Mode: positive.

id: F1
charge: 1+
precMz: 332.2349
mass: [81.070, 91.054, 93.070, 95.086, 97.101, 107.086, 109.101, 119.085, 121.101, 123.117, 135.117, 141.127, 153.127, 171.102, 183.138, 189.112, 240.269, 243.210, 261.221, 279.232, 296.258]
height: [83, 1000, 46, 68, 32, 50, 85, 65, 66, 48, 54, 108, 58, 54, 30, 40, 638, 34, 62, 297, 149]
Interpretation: Losses from the precursor: HCl to 296.258. Small ions: 153.127 C10H17O+, 141.127 C9H17O+, 135.117 C10H15+, 121.101 C9H13+, 119.085 C9H11+, 109.101 C8H13+, 95.086 C7H11+, 91.054 C7H7+, 81.070 C6H9+. Elutes at 10.5 min.

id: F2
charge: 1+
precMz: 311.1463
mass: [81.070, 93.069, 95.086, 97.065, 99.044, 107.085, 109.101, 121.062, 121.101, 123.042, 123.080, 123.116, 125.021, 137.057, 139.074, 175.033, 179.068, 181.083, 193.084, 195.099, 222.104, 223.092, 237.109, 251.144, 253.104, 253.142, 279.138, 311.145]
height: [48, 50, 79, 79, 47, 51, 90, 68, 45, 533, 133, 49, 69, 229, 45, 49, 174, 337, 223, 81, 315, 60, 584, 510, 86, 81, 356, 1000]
ion: ["C6H9+", "C7H9+", "C7H11+", "C6H9O+", "C5H7O2+", "C8H11+", "C8H13+", "C6H10NaO+ loss of C8H14O5", "C9H13+ loss of C5H11NaO6", "C5H8NaO2+ loss of C9H16O4", null, "C9H15+ loss of C5H9NaO6", "C4H6NaO3+ loss of C10H18O3", "C6H10NaO2+ loss of C8H14O4", "C6H12NaO2+ loss of C8H12O4", null, "C8H12NaO3+ loss of C6H12O3", "C8H14NaO3+ loss of C6H10O3", "C9H14NaO3+ loss of C5H10O3", "C9H16NaO3+ loss of C5H8O3", null, null, "C11H18NaO4+ loss of C3H6O2", null, "C11H18NaO5+ loss of C3H6O", "C12H22NaO4+ loss of C2H2O2", null, "precursor"]
Interpretation: C14H24NaO6+; most likely C14H24O6 as [M+Na]+. No structure assigned. Estimated probability 0.73. Elutes at 10.6 min.

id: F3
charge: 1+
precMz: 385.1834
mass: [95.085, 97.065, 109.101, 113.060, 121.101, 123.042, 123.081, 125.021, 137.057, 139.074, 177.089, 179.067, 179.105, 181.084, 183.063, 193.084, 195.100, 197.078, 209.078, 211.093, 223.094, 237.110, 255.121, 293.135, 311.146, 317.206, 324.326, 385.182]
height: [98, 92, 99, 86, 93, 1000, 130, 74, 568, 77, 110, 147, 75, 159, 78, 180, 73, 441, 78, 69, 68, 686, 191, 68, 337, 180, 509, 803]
ion: ["C7H11+", "C6H9O+", "C8H13+", "C6H9O2+", "C9H13+", "C5H8NaO2+", null, "C4H6NaO3+", "C6H10NaO2+", "C6H12NaO2+", "C9H14NaO2+", "C8H12NaO3+", "C9H16NaO2+", "C8H14NaO3+", "C7H12NaO4+", "C9H14NaO3+ loss of C8H16O5", "C9H16NaO3+ loss of C8H14O5", "C8H14NaO4+ loss of C9H16O4", "C9H14NaO4+ loss of C8H16O4", "C9H16NaO4+ loss of C8H14O4", "C10H16NaO4+ loss of C7H14O4", "C11H18NaO4+ loss of C6H12O4", "C11H20NaO5+ loss of C6H10O3", null, "C14H24NaO6+ loss of C3H6O2", null, null, "precursor"]
Interpretation: Best ion formula, uncertain: C17H30NaO8+. Estimated probability 0.62. Elutes at 10.8 min.

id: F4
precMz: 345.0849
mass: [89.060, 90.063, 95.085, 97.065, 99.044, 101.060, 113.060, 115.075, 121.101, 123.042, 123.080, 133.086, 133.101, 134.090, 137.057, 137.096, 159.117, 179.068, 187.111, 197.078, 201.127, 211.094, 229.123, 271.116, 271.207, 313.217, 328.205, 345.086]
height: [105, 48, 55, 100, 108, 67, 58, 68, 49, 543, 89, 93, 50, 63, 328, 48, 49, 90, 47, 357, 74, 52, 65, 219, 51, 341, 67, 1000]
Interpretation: Small ions: 137.096 C9H13O+, 133.101 C10H13+, 133.086 C6H13O3+, 121.101 C9H13+, 115.075 C6H11O2+, 113.060 C6H9O2+, 101.060 C5H9O2+, 99.044 C5H7O2+, 97.065 C6H9O+, 95.085 C7H11+, 89.060 C4H9O2+. Elutes at 10.9 min.

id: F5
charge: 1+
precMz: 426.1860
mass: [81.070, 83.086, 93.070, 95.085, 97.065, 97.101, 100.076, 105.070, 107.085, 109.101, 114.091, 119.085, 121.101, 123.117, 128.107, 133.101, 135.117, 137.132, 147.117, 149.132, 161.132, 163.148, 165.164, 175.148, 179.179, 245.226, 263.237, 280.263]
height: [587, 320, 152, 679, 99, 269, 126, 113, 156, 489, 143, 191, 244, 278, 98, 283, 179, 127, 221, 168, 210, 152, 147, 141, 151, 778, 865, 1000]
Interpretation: Small ions: 165.164 C12H21+, 163.148 C12H19+, 161.132 C12H17+, 149.132 C11H17+, 147.117 C11H15+, 137.132 C10H17+, 135.117 C10H15+, 133.101 C10H13+, 128.107 C7H14NO+, 123.117 C9H15+, 121.101 C9H13+, 119.085 C9H11+, 114.091 C6H12NO+, 109.101 C8H13+, 107.085 C8H11+, 105.070 C8H9+, 100.076 C5H10NO+, 97.101 C7H13+, 97.065 C6H9O+, 95.085 C7H11+, 93.070 C7H9+, 83.086 C6H11+, 81.070 C6H9+. Elutes at 10.6 min.

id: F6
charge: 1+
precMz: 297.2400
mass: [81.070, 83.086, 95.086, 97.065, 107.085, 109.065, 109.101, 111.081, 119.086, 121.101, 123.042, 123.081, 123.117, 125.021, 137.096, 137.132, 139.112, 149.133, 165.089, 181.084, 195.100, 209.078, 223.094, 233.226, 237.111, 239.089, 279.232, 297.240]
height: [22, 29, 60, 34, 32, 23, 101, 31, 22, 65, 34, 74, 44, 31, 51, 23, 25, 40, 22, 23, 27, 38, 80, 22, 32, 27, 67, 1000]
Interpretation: Small ions: 97.065 C6H9O+, 95.086 C7H11+, 83.086 C6H11+, 81.070 C6H9+. Elutes at 10.9 min.

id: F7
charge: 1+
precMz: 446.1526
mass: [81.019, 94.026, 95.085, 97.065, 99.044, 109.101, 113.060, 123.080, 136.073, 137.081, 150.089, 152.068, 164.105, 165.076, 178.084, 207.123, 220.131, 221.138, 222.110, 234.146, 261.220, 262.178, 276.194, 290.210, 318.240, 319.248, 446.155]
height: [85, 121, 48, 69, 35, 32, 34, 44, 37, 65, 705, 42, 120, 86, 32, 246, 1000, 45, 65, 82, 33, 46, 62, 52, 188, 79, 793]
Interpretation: Small ions: 165.076 C6H13O5+, 137.081 C5H13O4+, 97.065 C6H9O+. Elutes at 10.8 min.

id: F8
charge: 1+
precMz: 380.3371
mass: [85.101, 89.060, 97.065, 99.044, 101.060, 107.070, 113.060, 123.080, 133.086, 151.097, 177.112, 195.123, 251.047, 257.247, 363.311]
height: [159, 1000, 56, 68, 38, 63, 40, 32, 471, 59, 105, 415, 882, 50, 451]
ion: ["C6H13+", null, "C6H9O+", "C5H7O2+", null, "C4H11O3+", null, null, null, "C6H15O4+", null, "C8H19O5+ loss of C12H27N", null, null, "C20H43O5+ loss of NH3"]
Interpretation: [M+NH4]+ of C20H42O5; probably 3,6,9,12-Tetraoxatetracosan-1-ol, CCCCCCCCCCCCOCCOCCOCCOCCO or a near isomer. Class: Organooxygen compounds. Estimated probability 0.72. Elutes at 10.9 min.
Chance of each structure for C20H42O5 [M+NH4]+: 3,6,9,12-Tetraoxatetracosan-1-ol, CCCCCCCCCCCCOCCOCCOCCOCCO (72%) | 2-[2-[2-[2-(5-methylundecoxy)ethoxy]ethoxy]ethoxy]ethanol, CCCCCCC(C)CCCCOCCOCCOCCOCCO (3%) | something else (25%)

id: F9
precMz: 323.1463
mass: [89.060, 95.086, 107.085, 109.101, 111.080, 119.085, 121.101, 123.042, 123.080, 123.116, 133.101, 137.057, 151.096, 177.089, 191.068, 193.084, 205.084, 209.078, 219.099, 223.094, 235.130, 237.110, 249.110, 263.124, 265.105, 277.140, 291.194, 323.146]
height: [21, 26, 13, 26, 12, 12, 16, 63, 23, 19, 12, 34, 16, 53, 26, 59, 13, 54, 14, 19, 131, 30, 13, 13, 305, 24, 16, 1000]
ion: ["C4H9O2+", "C7H11+", "C8H11+", "C8H13+", null, null, "C9H13+", "C5H8NaO2+", null, "C9H15+", null, "C6H10NaO2+ loss of C9H14O4", "C6H15O4+ loss of C9H9NaO2", "C9H14NaO2+ loss of C6H10O4", "C9H12NaO3+ loss of C6H12O3", "C9H14NaO3+ loss of C6H10O3", "C10H14NaO3+ loss of C5H10O3", "C9H14NaO4+ loss of C6H10O2", "C11H16NaO3+ loss of C4H8O3", "C10H16NaO4+ loss of C5H8O2", "C12H20NaO3+ loss of C3H4O3", "C11H18NaO4+ loss of C4H6O2", "C12H18NaO4+ loss of C3H6O2", null, "C12H18NaO5+ loss of C3H6O", "C14H22NaO4+ loss of CH2O2", null, "precursor"]
Interpretation: C15H24NaO6+; most likely C15H24O6 as [M+Na]+. No structure assigned. Estimated probability 0.87. Elutes at 10.6 min.

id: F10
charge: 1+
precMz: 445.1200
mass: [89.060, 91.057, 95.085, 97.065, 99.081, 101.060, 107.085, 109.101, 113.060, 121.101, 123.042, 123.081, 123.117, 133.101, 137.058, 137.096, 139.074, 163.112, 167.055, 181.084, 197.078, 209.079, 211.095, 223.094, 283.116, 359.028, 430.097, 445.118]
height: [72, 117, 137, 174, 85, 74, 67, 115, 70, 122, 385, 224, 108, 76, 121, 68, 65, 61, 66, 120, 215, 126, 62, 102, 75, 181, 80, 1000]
ion: [null, "C4H11S+", "C7H11+", "C6H9O+", "C6H11O+", "C5H9O2+", "C8H11+", "C8H13+", "C6H9O2+", "C9H13+", null, null, "C9H15+", "C10H13+", null, "C9H13O+", null, "C11H15O+", null, null, null, null, null, null, "C18H19OS+ loss of C2H7KN2O4", null, "C19H23KN2O5S+•", "precursor"]
Interpretation: Best ion formula, uncertain: C20H26KN2O5S+. A better scan would help confirm this. Estimated probability 0.88. Elutes at 10.9 min.

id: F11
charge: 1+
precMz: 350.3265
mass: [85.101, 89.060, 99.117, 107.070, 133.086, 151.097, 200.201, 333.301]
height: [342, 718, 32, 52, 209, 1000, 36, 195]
ion: ["C6H13+", null, null, "C4H11O3+", null, "C6H15O4+ loss of C13H29N", null, "C19H41O4+ loss of NH3"]
Interpretation: Tentatively 2-[2-(2-tridecoxyethoxy)ethoxy]ethanol, CCCCCCCCCCCCCOCCOCCOCCO or a related isomer (C19H40O4, [M+NH4]+). Class: Organooxygen compounds. Estimated probability 0.58. Elutes at 10.9 min.
Chance of each structure for C19H40O4 [M+NH4]+: 2-[2-(2-tridecoxyethoxy)ethoxy]ethanol, CCCCCCCCCCCCCOCCOCCOCCO (58%) | something else (42%)

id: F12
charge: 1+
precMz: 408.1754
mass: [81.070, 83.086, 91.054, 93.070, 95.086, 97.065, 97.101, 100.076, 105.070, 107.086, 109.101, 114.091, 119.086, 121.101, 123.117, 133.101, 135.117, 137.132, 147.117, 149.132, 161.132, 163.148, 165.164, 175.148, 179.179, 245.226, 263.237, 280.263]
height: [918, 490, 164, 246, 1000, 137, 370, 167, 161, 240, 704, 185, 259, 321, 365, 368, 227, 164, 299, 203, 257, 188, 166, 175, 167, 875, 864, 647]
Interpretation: Formula candidates: C22H31ClNO2S+ 0.13. Small ions: 165.164 C12H21+, 163.148 C12H19+, 161.132 C12H17+, 149.132 C11H17+, 147.117 C11H15+, 137.132 C10H17+, 135.117 C10H15+, 133.101 C10H13+, 123.117 C9H15+, 121.101 C9H13+, 119.086 C9H11+, 114.091 C6H12NO+, 109.101 C8H13+, 107.086 C8H11+, 105.070 C8H9+, 100.076 C5H10NO+, 97.101 C7H13+, 97.065 C6H9O+, 95.086 C7H11+, 93.070 C7H9+, 91.054 C7H7+, 83.086 C6H11+, 81.070 C6H9+. Elutes at 10.6 min.

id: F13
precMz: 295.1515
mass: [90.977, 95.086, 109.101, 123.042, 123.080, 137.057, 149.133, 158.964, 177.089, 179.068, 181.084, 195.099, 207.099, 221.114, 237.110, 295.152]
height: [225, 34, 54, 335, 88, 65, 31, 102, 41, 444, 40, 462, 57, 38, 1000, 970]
ion: [null, null, "C8H13+ loss of C6H11NaO5", "C5H8NaO2+ loss of C9H16O3", null, "C6H10NaO2+ loss of C8H14O3", null, null, "C9H14NaO2+ loss of C5H10O3", "C8H12NaO3+ loss of C6H12O2", "C8H14NaO3+ loss of C6H10O2", "C9H16NaO3+ loss of C5H8O2", "C10H16NaO3+ loss of C4H8O2", null, "C11H18NaO4+ loss of C3H6O", "precursor"]
Interpretation: Best ion formula, uncertain: C14H24NaO5+. Estimated probability 0.58. Elutes at 11.0 min.

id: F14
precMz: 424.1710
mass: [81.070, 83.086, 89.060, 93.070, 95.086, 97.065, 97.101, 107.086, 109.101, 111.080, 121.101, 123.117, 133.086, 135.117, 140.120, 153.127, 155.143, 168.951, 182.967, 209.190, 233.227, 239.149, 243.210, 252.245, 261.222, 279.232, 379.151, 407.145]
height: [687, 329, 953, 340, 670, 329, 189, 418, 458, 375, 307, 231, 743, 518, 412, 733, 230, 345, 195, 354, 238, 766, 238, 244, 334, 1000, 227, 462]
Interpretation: Losses from the precursor: NH3 to 407.145, CH3NO to 379.151. Small ions: 155.143 C10H19O+, 153.127 C10H17O+, 135.117 C10H15+, 133.086 C6H13O3+, 123.117 C9H15+, 121.101 C9H13+, 111.080 C7H11O+, 109.101 C8H13+, 107.086 C8H11+, 97.101 C7H13+, 97.065 C6H9O+, 95.086 C7H11+, 93.070 C7H9+, 89.060 C4H9O2+, 83.086 C6H11+, 81.070 C6H9+. Elutes at 10.8 min.

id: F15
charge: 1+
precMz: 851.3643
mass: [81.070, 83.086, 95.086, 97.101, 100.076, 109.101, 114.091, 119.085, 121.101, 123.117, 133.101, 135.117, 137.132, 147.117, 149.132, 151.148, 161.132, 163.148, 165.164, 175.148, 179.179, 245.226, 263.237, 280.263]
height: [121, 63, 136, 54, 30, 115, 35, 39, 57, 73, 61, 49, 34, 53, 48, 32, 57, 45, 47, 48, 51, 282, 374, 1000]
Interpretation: Small ions: 161.132 C12H17+, 147.117 C11H15+, 133.101 C10H13+, 123.117 C9H15+, 121.101 C9H13+, 109.101 C8H13+, 97.101 C7H13+, 95.086 C7H11+, 83.086 C6H11+, 81.070 C6H9+. Elutes at 10.7 min.

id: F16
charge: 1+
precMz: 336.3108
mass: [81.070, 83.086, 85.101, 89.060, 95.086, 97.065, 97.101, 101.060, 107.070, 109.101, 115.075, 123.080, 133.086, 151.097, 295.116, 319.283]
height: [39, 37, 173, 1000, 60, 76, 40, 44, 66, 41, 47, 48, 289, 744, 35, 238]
ion: [null, null, "C6H13+", null, "C7H11+", "C6H9O+", "C7H13+", "C5H9O2+", "C4H11O3+", "C8H13+", "C6H11O2+", null, null, "C6H15O4+ loss of C12H27N", null, "C18H39O4+ loss of NH3"]
Interpretation: [M+NH4]+ of C18H38O4; probably Triethylene Glycol Monododecyl Ether, CCCCCCCCCCCCOCCOCCOCCO or a near isomer. Class: Organooxygen compounds. Estimated probability 0.71. Elutes at 10.9 min.
Chance of each structure for C18H38O4 [M+NH4]+: Triethylene Glycol Monododecyl Ether, CCCCCCCCCCCCOCCOCCOCCO (71%) | 2-[2-[2-(10-methylundecoxy)ethoxy]ethoxy]ethanol, CC(C)CCCCCCCCCOCCOCCOCCO (6%) | 2-[2-[2-(3-methylundecoxy)ethoxy]ethoxy]ethanol, CCCCCCCCC(C)CCOCCOCCOCCO (5%) | 2-[2-[2-(9-methylundecoxy)ethoxy]ethoxy]ethanol, CCC(C)CCCCCCCCOCCOCCOCCO (4%) | 2-[2-[2-(5-methylundecoxy)ethoxy]ethoxy]ethanol, CCCCCCC(C)CCCCOCCOCCOCCO (3%) | something else (11%)

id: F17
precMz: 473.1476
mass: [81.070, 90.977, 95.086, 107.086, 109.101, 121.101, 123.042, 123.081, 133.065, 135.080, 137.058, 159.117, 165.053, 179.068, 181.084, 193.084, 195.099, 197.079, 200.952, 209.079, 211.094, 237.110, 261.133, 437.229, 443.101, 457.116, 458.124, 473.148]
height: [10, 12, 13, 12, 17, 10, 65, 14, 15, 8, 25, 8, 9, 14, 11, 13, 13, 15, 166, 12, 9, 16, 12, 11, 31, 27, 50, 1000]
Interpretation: Small ions: 121.101 C9H13+, 109.101 C8H13+, 107.086 C8H11+, 95.086 C7H11+, 81.070 C6H9+. Elutes at 10.5 min.

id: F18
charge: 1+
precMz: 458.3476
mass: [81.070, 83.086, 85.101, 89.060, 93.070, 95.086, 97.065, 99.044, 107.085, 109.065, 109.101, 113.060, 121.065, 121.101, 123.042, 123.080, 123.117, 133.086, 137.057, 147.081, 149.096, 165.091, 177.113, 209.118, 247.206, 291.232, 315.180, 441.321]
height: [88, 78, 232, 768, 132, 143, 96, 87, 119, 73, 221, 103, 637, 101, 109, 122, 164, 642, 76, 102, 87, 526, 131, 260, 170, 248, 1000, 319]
ion: ["C6H9+", "C6H11+", "C6H13+", null, "C7H9+", "C7H11+", "C6H9O+", "C5H7O2+", "C8H11+", "C7H9O+", "C8H13+", "C6H9O2+", "C8H9O+", "C9H13+", null, null, "C9H15+", null, null, "C10H11O+", "C10H13O+", "C10H13O2+", null, "C12H17O3+", "C17H27O+", null, "C16H27O6+ loss of C9H21N", "C25H45O6+ loss of NH3"]
Interpretation: Tentatively CCCCCCCCCc1ccc(OCCOCCOCCOCCOCCO)cc1 or a related isomer (C25H44O6, [M+NH4]+). Class: Benzene and substituted derivatives. Estimated probability 0.51. Elutes at 10.7 min.
Chance of each structure for C25H44O6 [M+NH4]+: CCCCCCC(C)(C)c1ccc(OCCOCCOCCOCCOCCO)cc1 (28%) | CCCCCCCCCc1ccc(OCCOCCOCCOCCOCCO)cc1 (14%) | something else (58%)

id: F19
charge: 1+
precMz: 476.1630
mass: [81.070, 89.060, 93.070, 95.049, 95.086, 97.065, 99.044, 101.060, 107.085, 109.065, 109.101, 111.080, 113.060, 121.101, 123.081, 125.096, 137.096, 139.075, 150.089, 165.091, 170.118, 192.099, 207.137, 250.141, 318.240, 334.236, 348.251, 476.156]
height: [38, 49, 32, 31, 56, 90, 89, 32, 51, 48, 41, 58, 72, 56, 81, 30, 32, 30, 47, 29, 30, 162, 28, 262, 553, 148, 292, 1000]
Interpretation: Small ions: 170.118 C9H16NO2+, 137.096 C9H13O+, 125.096 C8H13O+, 121.101 C9H13+, 113.060 C6H9O2+, 111.080 C7H11O+, 109.101 C8H13+, 109.065 C7H9O+, 107.085 C8H11+, 101.060 C5H9O2+, 99.044 C5H7O2+, 97.065 C6H9O+, 95.086 C7H11+, 95.049 C6H7O+, 93.070 C7H9+, 89.060 C4H9O2+, 81.070 C6H9+. Elutes at 10.6 min.

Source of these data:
Source given for the study: environmental samples
MS platform: Q Exactive
Extract: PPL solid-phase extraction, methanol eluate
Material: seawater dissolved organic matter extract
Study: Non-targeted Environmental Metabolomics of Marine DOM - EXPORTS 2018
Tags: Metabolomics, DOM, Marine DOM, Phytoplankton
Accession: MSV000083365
